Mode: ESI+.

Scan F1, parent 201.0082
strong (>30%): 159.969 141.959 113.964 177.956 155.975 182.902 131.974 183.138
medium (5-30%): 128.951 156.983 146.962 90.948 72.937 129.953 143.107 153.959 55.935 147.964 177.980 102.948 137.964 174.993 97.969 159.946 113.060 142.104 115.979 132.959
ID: Reads as inorganic or metal-containing ion. Confidence 0.80. It comes off at 109 s.

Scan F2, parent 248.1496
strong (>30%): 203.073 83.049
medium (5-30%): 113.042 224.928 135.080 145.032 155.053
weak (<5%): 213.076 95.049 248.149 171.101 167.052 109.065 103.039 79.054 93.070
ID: Ion formula probably C11H22NO5+. Some main peaks are unassigned, so the spectrum may be mixed. It comes off at 137 s.

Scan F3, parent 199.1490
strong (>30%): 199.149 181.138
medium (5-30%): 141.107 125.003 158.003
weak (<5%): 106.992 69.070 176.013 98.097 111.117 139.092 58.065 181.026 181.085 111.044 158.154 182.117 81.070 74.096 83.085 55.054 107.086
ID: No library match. No confident formula. Neutral losses: H2O to 181.138. Small ions: 69.070 C5H9+. It comes off at 88 s.

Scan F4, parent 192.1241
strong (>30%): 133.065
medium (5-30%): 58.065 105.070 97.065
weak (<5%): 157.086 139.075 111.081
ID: Ion formula C8H18NO4+; adduct and structure open. It comes off at 147 s.

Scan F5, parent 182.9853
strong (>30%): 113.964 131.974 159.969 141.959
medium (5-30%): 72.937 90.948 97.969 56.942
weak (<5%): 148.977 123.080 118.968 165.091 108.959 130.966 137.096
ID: Reads as inorganic or metal-containing ion. Confidence 0.80. It comes off at 144 s.

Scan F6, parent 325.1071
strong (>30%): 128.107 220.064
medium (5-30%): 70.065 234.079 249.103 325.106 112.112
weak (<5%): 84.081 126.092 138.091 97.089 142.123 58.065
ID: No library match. Ranked ion formulas (unconfirmed): C11H21N2O7S+ (97% of fragment height). Small ions: 112.112 C7H14N+, 70.065 C4H8N+. It comes off at 105 s.

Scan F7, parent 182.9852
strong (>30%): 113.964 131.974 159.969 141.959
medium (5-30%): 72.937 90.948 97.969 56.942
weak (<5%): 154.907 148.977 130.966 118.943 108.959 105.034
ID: Reads as inorganic or metal-containing ion. Confidence 0.80. It comes off at 110 s.

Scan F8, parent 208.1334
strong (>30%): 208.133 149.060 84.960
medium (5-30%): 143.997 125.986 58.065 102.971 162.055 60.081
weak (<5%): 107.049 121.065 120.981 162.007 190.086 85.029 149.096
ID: Ion formula C12H18NO2+; adduct and structure open. A better scan would help confirm this. It comes off at 147 s.

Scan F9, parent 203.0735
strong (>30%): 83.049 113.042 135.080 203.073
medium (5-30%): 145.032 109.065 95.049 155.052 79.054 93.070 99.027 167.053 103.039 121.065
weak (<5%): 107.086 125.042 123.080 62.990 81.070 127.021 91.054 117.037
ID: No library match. Ranked ion formulas (unconfirmed): C9H15O3S+ (100% of fragment height). If C9H15O3S+: fragment formulas: 167.053 C9H11OS+, 155.052 C8H11OS+, 145.032 C6H9O2S+, 135.080 C9H11O+, 125.042 C7H9S+, 121.065 C8H9O+, 113.042 C6H9S+, 109.065 C7H9O+, 107.086 C8H11+, 103.039 C4H7O3+, 99.027 C5H7S+, 95.049 C6H7O+, 93.070 C7H9+, 83.049 C5H7O+, 79.054 C6H7+. It comes off at 136 s.

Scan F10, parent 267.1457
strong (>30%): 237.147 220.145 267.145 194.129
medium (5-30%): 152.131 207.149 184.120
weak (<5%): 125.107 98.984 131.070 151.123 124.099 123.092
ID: Ion formula probably C11H23O7+. A better scan would help confirm this. Some main peaks are unassigned, so the spectrum may be mixed. It comes off at 144 s.

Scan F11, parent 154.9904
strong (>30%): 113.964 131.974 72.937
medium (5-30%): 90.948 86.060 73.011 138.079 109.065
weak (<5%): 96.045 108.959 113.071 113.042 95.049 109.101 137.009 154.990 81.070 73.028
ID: Reads as inorganic or metal-containing ion. Confidence 0.80. It comes off at 137 s.

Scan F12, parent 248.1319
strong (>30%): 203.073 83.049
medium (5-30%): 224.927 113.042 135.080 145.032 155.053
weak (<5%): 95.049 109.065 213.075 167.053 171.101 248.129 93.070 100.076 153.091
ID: Ion formula probably C11H22NO3S+. Confidence 0.80. It comes off at 136 s.
Assigned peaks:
203.073: C9H15O3S+ (C2H7N lost)
155.053: C8H11OS+ (C3H11NO2 lost)
145.032: C6H9O2S+ (C5H13NO lost)
135.080: C9H11O+ (C2H11NO2S lost)
113.042: C6H9S+ (C5H13NO3 lost)
109.065: C7H9O+ (C4H13NO2S lost)
95.049: C6H7O+ (C5H15NO2S lost)
83.049: C5H7O+ (C6H15NO2S lost)

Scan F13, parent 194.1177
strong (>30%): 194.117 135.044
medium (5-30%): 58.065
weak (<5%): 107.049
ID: [M]+ of C11H16NO2; a weak lead is (4-carboxyphenyl)methyl-trimethylazanium, C[N+](C)(C)Cc1ccc(C(=O)O)cc1 or something close to it. Confidence 0.52. It comes off at 143 s.
Structure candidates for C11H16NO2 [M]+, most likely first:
(4-carboxyphenyl)methyl-trimethylazanium, C[N+](C)(C)Cc1ccc(C(=O)O)cc1, p=0.35
(3-carboxyphenyl)methyl-trimethylazanium, C[N+](C)(C)Cc1cccc(C(=O)O)c1, p=0.06
something else, p=0.59
Assigned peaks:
194.117: C11H16NO2+ (precursor)
135.044: C8H7O2+ (C3H9N lost)
107.049: C7H7O+ (C4H9NO lost)
58.065: C3H8N+ (C8H8O2 lost)

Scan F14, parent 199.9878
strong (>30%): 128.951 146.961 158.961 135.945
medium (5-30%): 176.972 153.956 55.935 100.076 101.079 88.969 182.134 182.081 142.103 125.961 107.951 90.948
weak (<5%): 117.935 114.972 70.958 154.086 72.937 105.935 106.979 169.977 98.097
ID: Reads as inorganic or metal-containing ion. Confidence 0.80. It comes off at 137 s.

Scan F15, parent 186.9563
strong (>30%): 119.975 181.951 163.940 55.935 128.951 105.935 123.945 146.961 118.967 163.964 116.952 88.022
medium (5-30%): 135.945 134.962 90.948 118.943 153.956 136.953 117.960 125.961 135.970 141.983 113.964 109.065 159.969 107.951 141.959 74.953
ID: Reads as inorganic or metal-containing ion. Confidence 0.80. It comes off at 121 s.

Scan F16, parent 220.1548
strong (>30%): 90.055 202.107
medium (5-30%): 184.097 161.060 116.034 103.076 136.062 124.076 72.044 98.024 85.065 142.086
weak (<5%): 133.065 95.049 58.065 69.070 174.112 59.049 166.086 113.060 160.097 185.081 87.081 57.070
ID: Ion formula probably C10H22NO4+. A better scan would help confirm this. Confidence 0.79. It comes off at 146 s.
Assigned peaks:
103.076: C5H11O2+ (C5H11NO2 lost)
85.065: C5H9O+ (C5H13NO3 lost)

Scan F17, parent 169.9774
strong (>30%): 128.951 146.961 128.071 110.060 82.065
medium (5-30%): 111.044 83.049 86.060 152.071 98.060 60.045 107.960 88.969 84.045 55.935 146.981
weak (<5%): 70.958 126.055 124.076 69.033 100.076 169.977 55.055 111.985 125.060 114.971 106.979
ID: Probably not a sample metabolite as such: iron adduct ion, FeC4H6N2O2+. Confidence 0.73. It comes off at 130 s.

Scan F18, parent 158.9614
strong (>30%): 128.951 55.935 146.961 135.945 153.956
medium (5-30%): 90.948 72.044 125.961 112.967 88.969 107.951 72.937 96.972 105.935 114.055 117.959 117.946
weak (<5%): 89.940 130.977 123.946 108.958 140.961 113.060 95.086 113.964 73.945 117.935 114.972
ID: Reads as inorganic or metal-containing ion. Confidence 0.80. It comes off at 122 s.

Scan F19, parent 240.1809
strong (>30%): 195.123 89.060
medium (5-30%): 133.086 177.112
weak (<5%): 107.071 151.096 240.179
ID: Likely 3,6,9,12-Tetraoxatetradecan-1-ol, CCOCCOCCOCCOCCO (C10H22O5, [M+NH4]+). Confidence 0.73. It comes off at 134 s.
Structure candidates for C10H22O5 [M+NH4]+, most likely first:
3,6,9,12-Tetraoxatetradecan-1-ol, CCOCCOCCOCCOCCO, p=0.73
something else, p=0.27
Assigned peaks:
240.179: C10H26NO5+ (precursor)
195.123: C8H19O5+ (C2H7N lost)
177.112: C8H17O4+ (C2H9NO lost)
107.071: C4H11O3+ (piece *OCCOCCO)
89.060: C4H9O2+ (C6H17NO3 lost)

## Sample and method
Source given for the study: Cyanobacteria
Acquired on: Q Exactive
Study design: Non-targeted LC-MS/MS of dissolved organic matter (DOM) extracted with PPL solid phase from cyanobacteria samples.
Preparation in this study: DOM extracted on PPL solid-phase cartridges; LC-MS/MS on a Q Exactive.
Material: dissolved organic matter PPL extract
Extract: PPL solid phase extraction
Project: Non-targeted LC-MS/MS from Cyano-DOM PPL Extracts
